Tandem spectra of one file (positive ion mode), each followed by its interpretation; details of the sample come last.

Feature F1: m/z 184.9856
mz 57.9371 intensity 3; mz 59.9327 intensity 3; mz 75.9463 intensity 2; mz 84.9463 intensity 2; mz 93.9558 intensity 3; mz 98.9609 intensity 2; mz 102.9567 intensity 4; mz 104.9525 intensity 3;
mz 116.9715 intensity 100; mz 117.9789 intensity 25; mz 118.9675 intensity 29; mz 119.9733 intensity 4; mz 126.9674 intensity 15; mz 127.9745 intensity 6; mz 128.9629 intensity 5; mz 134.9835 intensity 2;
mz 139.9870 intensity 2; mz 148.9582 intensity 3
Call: Likely inorganic or metal-containing ion. Observed at 10.7 min.

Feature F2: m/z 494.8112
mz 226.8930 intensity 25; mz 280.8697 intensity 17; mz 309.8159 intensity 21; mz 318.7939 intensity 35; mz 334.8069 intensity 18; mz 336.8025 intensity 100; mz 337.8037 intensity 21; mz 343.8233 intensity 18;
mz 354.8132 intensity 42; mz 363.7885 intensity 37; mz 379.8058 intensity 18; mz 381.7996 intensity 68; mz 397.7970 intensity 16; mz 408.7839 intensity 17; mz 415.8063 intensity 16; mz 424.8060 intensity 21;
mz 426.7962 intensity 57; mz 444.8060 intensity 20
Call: Likely inorganic or metal-containing ion. Observed at 10.7 min.

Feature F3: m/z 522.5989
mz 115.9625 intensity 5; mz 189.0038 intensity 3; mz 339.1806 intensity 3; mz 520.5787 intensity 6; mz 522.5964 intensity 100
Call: The ion is C36H76N+. Observed at 11.0 min.

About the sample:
MS platform: maXis
Run type: blank
Method: C18 RP-UPLC maXis Impact positive mode
Keywords: SEED, untargeted metabolomics, skin, fecal, oral
